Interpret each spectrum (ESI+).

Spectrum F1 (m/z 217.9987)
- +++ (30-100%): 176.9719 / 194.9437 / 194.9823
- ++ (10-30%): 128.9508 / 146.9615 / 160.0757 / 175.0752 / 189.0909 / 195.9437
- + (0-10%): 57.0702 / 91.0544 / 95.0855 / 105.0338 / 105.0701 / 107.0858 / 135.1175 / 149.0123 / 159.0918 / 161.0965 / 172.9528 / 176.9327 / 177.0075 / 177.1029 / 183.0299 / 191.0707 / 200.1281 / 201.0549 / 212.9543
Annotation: Probably not a sample metabolite as such: iron adduct ion, FeC5H10N2O4+. Elutes at 1.6 min.

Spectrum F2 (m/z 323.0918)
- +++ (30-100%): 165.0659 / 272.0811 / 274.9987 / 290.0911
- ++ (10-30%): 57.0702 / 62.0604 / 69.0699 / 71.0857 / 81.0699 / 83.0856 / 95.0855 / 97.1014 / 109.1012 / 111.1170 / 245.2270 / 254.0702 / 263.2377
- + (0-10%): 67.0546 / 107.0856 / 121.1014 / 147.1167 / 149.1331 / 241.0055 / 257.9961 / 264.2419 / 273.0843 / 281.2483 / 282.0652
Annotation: Low-mass fragments fit 121.1014 C9H13+, 111.1170 C8H15+, 109.1012 C8H13+, 107.0856 C8H11+, 97.1014 C7H13+, 95.0855 C7H11+, 83.0856 C6H11+, 81.0699 C6H9+, 71.0857 C5H11+, 69.0699 C5H9+, 67.0546 C5H7+, 62.0604 C2H8NO+, 57.0702 C4H9+. Formula: undetermined. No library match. Elutes at 1.6 min.

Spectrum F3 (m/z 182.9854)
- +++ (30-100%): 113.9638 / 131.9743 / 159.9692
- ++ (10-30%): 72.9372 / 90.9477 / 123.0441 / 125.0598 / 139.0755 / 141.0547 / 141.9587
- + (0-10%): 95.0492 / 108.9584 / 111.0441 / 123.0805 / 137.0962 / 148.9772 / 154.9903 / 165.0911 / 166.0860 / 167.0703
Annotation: Reads as inorganic or metal-containing ion. Elutes at 1.6 min.

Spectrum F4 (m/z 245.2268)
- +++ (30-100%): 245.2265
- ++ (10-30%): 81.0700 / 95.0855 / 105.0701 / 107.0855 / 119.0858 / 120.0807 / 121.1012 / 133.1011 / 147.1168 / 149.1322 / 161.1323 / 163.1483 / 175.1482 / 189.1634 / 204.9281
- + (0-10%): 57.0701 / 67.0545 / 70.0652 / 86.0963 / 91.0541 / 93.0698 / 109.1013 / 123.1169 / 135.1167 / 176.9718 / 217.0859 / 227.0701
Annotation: Losses from the precursor: C4H8 to 189.1634. Low-mass fragments fit 163.1483 C12H19+, 161.1323 C12H17+, 149.1322 C11H17+, 147.1168 C11H15+, 135.1167 C10H15+, 133.1011 C10H13+, 123.1169 C9H15+, 121.1012 C9H13+, 119.0858 C9H11+, 109.1013 C8H13+, 107.0855 C8H11+, 105.0701 C8H9+, 95.0855 C7H11+, 93.0698 C7H9+, 91.0541 C7H7+, 81.0700 C6H9+, 67.0545 C5H7+, 57.0701 C4H9+. Often a marker: 91.0541 (benzyl or tropylium); isomers are possible. Formula: undetermined. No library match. Elutes at 1.7 min.

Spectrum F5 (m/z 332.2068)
- +++ (30-100%): 149.0598 [C9H9O2+ (loss of C7H21NO4)] / 291.0652
- ++ (10-30%): 81.0700 [C6H9+] / 95.0492 [C6H7O+] / 95.0856 [C7H11+] / 109.1014 [C8H13+] / 113.0597 [C6H9O2+] / 123.0443 [C7H7O2+] / 268.0491 / 286.0596 / 309.0735 / 313.2168
- + (0-10%): 57.0702 [C4H9+] / 83.0857 / 93.0700 / 121.1011 [C9H13+] / 135.1167 / 141.0548 [C7H9O3+ (loss of C9H21NO3)] / 145.1012 [C11H13+ (loss of C5H17NO6)] / 150.0634 / 211.1485 / 269.0488 / 287.0573 / 292.0650 / 295.2054 / 296.2096 / 308.9000 / 314.2184
Annotation: C16H30NO6+; most likely C16H26O6 as [M+NH4]+. No structure assigned. A better scan would help confirm this. Elutes at 1.7 min.

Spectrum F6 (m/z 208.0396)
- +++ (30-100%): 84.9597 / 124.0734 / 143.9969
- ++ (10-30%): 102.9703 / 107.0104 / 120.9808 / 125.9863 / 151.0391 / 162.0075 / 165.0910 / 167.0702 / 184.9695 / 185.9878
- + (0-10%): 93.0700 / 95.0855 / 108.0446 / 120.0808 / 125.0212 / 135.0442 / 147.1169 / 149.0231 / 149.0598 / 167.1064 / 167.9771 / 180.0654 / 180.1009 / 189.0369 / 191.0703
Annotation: Formula: undetermined. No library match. Elutes at 1.7 min.

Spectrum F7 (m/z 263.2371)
- +++ (30-100%): 81.0699 [C6H9+ (loss of C12H22O)] / 95.0856 [C7H11+ (loss of C11H20O)] / 109.1012 [C8H13+ (loss of C10H18O)] / 245.2265 [C18H29+ (loss of H2O)] / 263.2369 [C18H31O+ (precursor)]
- ++ (10-30%): 67.0543 [C5H7+ (loss of C13H24O)] / 93.0700 [C7H9+ (loss of C11H22O)] / 105.0699 [C8H9+ (loss of C10H22O)] / 107.0856 [C8H11+ (loss of C10H20O)] / 119.0856 [C9H11+ (loss of C9H20O)] / 121.1012 [C9H13+ (loss of C9H18O)] / 123.1168 [C9H15+ (loss of C9H16O)] / 133.1012 [C10H13+ (loss of C8H18O)] / 135.1169 [C10H15+ (loss of C8H16O)] / 147.1168 [C11H15+ (loss of C7H16O)] / 149.1326 [C11H17+ (loss of C7H14O)] / 161.1324 [C12H17+ (loss of C6H14O)] / 163.1480 [C12H19+ (loss of C6H12O)] / 165.1640 [C12H21+ (loss of C6H10O)] / 175.1479 [C13H19+ (loss of C5H12O)] / 217.0856 / 219.0654 / 223.0941 / 245.0809
- + (0-10%): 57.0702 [C4H9+] / 69.0701 [C5H9+ (loss of C13H22O)] / 83.0855 [C6H11+ (loss of C12H20O)] / 189.1639 [C14H21+ (loss of C4H10O)]
Annotation: Composition C18H31O+; not identified further. Class: Fatty Acyls. Elutes at 1.7 min.

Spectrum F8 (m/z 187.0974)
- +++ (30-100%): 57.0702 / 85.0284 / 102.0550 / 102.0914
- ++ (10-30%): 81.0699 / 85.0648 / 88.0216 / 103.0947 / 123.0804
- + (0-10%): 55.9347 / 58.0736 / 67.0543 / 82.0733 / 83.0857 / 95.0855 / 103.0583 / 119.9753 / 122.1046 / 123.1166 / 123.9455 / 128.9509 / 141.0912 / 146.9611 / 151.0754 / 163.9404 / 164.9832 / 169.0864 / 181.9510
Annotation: Tentative composition C9H15O4+. Elutes at 1.7 min.

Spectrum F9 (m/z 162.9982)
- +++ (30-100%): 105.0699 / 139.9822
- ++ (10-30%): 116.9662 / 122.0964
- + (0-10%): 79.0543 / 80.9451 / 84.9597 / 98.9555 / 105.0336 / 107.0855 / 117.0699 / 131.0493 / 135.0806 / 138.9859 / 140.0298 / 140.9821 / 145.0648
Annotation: Reads as inorganic or metal-containing ion. A better scan would help confirm this. Elutes at 1.8 min.

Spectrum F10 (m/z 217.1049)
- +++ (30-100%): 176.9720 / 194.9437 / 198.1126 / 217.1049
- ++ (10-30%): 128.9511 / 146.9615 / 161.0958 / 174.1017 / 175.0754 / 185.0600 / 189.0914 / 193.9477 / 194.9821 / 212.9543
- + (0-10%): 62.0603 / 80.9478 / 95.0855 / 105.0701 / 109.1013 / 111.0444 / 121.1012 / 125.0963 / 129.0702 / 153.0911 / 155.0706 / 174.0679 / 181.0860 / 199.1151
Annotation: Tentative composition C8H18NaO5+. Another ion of the same compound would help confirm this. Much of the strong signal is not assigned to this ion. Elutes at 1.8 min.

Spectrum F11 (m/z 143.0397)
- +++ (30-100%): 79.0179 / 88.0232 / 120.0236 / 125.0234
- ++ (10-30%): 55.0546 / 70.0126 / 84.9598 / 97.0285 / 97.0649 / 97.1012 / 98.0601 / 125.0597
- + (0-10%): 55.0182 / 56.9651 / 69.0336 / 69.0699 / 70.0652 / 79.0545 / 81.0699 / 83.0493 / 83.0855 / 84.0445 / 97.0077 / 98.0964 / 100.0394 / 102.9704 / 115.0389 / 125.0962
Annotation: Low-mass fragments fit 98.0601 C5H8NO+, 97.0649 C6H9O+, 84.0445 C4H6NO+, 83.0493 C5H7O+, 81.0699 C6H9+, 79.0545 C6H7+, 70.0652 C4H8N+, 69.0699 C5H9+, 69.0336 C4H5O+. Formula: undetermined. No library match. Elutes at 1.8 min.

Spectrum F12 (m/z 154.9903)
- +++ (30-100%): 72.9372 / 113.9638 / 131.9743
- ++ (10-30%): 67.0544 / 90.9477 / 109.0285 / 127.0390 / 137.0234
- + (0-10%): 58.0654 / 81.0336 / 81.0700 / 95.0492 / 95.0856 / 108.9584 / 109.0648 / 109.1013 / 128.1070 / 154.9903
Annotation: Probably not a sample metabolite as such: iron adduct ion, FeC4H7N2O+. Elutes at 1.8 min.

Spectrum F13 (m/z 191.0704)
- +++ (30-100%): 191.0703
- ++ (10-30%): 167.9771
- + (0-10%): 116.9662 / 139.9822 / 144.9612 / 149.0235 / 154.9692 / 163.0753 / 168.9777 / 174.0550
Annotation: Tentative composition C11H11O3+. A better scan would help confirm this. Elutes at 1.9 min.

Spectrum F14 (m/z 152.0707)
- +++ (30-100%): 110.0601 [C6H8NO+ (loss of C2H2O)]
- ++ (10-30%): 88.0232 / 107.0856 / 111.0441 [C6H7O2+ (loss of C2H3N)] / 111.9684 / 152.0706 [C8H10NO2+ (precursor)]
- + (0-10%): 67.0544 [C5H7+ (loss of C3H3NO2)] / 70.9419 / 79.0543 [C6H7+ (loss of C2H3NO2)] / 81.0699 [C6H9+ (loss of C2HNO2)] / 83.0492 [C5H7O+ (loss of C3H3NO)] / 87.0041 / 88.0043 / 93.0699 [C7H9+ (loss of CHNO2)] / 95.0492 / 97.0096 / 97.0285 [C5H5O2+ (loss of C3H5N)] / 105.0700 / 107.0492 [C7H7O+ (loss of CH3NO)] / 108.0388 / 111.0635 / 111.0804 / 123.0805 / 125.0599 [C7H9O2+ (loss of HCN)] / 125.0961 / 129.9790 / 135.0442 [C8H7O2+ (loss of NH3)] / 135.0805
Annotation: C8H10NO2+; most likely C8H9NO2 as [M+H]+. No structure assigned. Elutes at 1.9 min.
Chance of each structure for C8H9NO2 [M+H]+: Acetaminophen, CC(=O)Nc1ccc(O)cc1 (31%); 3-Acetamidophenol, CC(=O)Nc1cccc(O)c1 (8%); something else (61%)

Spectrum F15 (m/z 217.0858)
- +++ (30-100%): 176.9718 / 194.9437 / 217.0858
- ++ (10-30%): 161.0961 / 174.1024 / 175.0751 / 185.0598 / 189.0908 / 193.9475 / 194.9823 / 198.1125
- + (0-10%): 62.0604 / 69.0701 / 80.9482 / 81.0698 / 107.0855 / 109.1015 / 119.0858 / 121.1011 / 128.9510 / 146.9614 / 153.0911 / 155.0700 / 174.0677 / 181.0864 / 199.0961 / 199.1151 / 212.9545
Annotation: Composition C13H13O3+; not identified further. Another ion of the same compound would help confirm this. Elutes at 1.9 min.

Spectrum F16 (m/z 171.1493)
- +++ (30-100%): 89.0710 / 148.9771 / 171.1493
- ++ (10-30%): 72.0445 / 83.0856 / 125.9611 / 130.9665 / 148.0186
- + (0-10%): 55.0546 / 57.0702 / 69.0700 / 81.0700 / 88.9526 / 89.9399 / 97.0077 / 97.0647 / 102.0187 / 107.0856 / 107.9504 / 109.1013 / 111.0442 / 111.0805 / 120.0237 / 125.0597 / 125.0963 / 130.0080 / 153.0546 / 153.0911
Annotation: Tentative composition C9H19N2O+. Elutes at 1.9 min.

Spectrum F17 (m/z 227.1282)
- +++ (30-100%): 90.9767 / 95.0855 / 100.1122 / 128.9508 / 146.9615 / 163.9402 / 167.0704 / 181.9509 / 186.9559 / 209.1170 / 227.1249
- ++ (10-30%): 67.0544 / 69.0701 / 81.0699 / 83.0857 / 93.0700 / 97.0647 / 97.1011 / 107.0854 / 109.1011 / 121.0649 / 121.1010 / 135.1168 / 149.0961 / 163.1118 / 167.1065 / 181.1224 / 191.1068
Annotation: Losses from the precursor: H2O to 209.1170, CH2O2 + H2O to 163.1118, C5H8O4 to 95.0855, C6H10O4 to 81.0699. Low-mass fragments fit 163.1118 C11H15O+, 149.0961 C10H13O+, 135.1168 C10H15+, 121.1010 C9H13+, 121.0649 C8H9O+, 109.1011 C8H13+, 107.0854 C8H11+, 97.1011 C7H13+, 97.0647 C6H9O+, 95.0855 C7H11+, 93.0700 C7H9+, 83.0857 C6H11+, 81.0699 C6H9+, 69.0701 C5H9+, 67.0544 C5H7+. Formula: undetermined. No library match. Elutes at 2.0 min.

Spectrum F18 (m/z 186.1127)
- +++ (30-100%): 57.0702 [C4H9+ (loss of C5H7NO3)] / 81.0700 [C6H9+ (loss of C3H7NO3)] / 85.0285 [C4H5O2+ (loss of C5H11NO)] / 102.0551 [C4H8NO2+ (loss of C5H8O)] / 102.0914 [C5H12NO+ (loss of C4H4O2)]
- ++ (10-30%): 85.0648 [C5H9O+ (loss of C4H7NO2)] / 121.1012 / 123.0805 [C8H11O+ (loss of CH5NO2)] / 123.1168 / 167.1067
- + (0-10%): 67.0544 [C5H7+ (loss of C4H9NO3)] / 79.0543 [C6H7+ (loss of C3H9NO3)] / 84.9598 / 88.0216 / 93.0700 [C7H9+ (loss of C2H7NO3)] / 95.0856 [C7H11+ (loss of C2H5NO3)] / 103.0948 / 107.0855 / 122.1046 / 125.0598 [C7H9O2+ (loss of C2H7NO)] / 126.0633 / 139.1120 / 140.0797 / 149.0961 / 151.0755 / 163.9405 / 168.1113 / 181.9511
Annotation: C9H16NO3+; most likely C9H15NO3 as [M+H]+. No structure assigned. Elutes at 2.0 min.
Chance of each structure for C9H15NO3 [M+H]+: CC(=O)CC(=O)NC(=O)CC(C)C (in silico) (7%); 2-methyl-N-(3-oxobutanoyl)butanamide, CCC(C)C(=O)NC(=O)CC(C)=O (6%); N-(3-oxobutanoyl)pentanamide, CCCCC(=O)NC(=O)CC(C)=O (4%); something else (83%)

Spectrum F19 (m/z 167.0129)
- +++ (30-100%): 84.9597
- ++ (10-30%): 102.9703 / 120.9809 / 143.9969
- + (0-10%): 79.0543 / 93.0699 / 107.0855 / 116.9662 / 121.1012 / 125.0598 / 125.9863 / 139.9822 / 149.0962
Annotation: Reads as inorganic or metal-containing ion. Elutes at 2.0 min.

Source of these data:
Sample origin: Alternaria
Instrument: Q Exactive
Preparation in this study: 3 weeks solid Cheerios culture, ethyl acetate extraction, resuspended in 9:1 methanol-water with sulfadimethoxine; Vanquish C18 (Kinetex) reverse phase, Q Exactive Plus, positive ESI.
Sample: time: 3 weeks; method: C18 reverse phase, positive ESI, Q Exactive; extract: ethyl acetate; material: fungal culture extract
Project: Chemical and Genetic Fungal Diversity
